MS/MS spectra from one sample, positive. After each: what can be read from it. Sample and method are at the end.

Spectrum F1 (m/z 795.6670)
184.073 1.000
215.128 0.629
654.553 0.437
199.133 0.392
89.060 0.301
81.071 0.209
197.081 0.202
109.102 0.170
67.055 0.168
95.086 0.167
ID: Low-mass fragments fit 109.102 C8H13+, 95.086 C7H11+, 89.060 C4H9O2+, 81.071 C6H9+, 67.055 C5H7+. Possible markers: 89.060 (polyethylene glycol unit). Energy setting: 25.

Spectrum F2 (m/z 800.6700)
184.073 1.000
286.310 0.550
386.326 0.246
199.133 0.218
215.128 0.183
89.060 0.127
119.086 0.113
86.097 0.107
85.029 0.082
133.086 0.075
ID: Low-mass fragments fit 89.060 C4H9O2+, 86.097 C5H12N+, 85.029 C4H5O2+. Energy setting: 25.

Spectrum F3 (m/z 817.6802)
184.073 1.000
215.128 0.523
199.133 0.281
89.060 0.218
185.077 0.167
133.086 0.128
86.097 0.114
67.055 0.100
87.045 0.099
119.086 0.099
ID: Ion formula probably C46H94N2O7P+. Estimated probability 0.58. Energy setting: 25.
Peaks: 67.055 = C5H7+; 86.097 = C5H12N+; 87.045 = C4H7O2+; 119.086 = C9H11+; 184.073 = C9H12O4+•

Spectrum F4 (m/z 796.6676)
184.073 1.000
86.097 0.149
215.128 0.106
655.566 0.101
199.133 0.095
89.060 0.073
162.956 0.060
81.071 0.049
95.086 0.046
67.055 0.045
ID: Low-mass fragments fit 89.060 C4H9O2+, 86.097 C5H12N+. Energy setting: 25.

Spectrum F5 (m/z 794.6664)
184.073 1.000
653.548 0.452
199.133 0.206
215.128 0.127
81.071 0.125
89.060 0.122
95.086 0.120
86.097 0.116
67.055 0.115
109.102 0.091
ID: Low-mass fragments fit 109.102 C8H13+, 95.086 C7H11+, 89.060 C4H9O2+, 86.097 C5H12N+, 81.071 C6H9+, 67.055 C5H7+. Energy setting: 25.

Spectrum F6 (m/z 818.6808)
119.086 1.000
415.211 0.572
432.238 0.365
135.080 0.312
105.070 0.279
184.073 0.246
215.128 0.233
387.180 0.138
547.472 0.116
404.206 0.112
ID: Low-mass fragments fit 105.070 C8H9+. Energy setting: 25.

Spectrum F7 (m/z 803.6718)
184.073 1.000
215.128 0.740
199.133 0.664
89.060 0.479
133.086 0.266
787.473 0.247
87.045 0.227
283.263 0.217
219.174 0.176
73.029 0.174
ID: Low-mass fragments fit 89.060 C4H9O2+, 87.045 C4H7O2+, 73.029 C3H5O2+. Possible markers: 89.060 (polyethylene glycol unit). Energy setting: 25.

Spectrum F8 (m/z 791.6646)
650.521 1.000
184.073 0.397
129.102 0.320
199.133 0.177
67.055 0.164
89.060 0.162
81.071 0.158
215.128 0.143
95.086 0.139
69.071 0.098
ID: Low-mass fragments fit 95.086 C7H11+, 89.060 C4H9O2+, 81.071 C6H9+, 69.071 C5H9+, 67.055 C5H7+. Possible markers: 89.060 (polyethylene glycol unit). Energy setting: 25.

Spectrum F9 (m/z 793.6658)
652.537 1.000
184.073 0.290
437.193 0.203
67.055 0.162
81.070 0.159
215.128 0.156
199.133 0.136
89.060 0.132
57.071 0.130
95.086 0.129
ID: Low-mass fragments fit 95.086 C7H11+, 89.060 C4H9O2+, 81.070 C6H9+, 67.055 C5H7+, 57.071 C4H9+. Energy setting: 25.

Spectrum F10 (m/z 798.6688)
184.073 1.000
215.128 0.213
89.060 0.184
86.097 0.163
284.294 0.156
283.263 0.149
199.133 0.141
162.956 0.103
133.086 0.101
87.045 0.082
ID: Low-mass fragments fit 89.060 C4H9O2+, 87.045 C4H7O2+, 86.097 C5H12N+. Possible markers: 89.060 (polyethylene glycol unit). Energy setting: 25.

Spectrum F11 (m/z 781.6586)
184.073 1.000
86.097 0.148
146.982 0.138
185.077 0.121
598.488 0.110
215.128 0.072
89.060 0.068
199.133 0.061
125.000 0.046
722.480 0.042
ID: Ion formula probably C46H90N2O5P+. This ion alone may not settle the call. Energy setting: 25.

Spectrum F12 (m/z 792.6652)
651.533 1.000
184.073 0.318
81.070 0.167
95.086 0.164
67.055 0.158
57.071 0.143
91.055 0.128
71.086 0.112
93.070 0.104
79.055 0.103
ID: Low-mass fragments fit 95.086 C7H11+, 93.070 C7H9+, 91.055 C7H7+, 81.070 C6H9+, 79.055 C6H7+, 71.086 C5H11+, 67.055 C5H7+, 57.071 C4H9+. Energy setting: 25.

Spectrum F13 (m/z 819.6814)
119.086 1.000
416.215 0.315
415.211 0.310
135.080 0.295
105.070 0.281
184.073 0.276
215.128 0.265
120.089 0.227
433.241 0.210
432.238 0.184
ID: Low-mass fragments fit 105.070 C8H9+. Energy setting: 25.

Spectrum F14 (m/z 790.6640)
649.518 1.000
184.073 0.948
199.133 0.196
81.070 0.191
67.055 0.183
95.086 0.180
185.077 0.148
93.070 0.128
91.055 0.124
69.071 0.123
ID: Low-mass fragments fit 95.086 C7H11+, 93.070 C7H9+, 91.055 C7H7+, 81.070 C6H9+, 69.071 C5H9+, 67.055 C5H7+. Energy setting: 25.

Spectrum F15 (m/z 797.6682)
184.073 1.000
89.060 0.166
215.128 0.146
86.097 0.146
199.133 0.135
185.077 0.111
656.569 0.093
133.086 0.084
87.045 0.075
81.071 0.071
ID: Low-mass fragments fit 89.060 C4H9O2+, 87.045 C4H7O2+, 86.097 C5H12N+, 81.071 C6H9+. Possible markers: 89.060 (polyethylene glycol unit). Energy setting: 25.

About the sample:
Sample origin: Mus musculus
MS platform: Thermo Q Exactive Plus Orbitrap
Time: 12 weeks
Treatment: vehicle (PBS)
Material: liver
Run details: chromatography: None (Direct infusion); condition: PBS; sample source: Liver
Dataset: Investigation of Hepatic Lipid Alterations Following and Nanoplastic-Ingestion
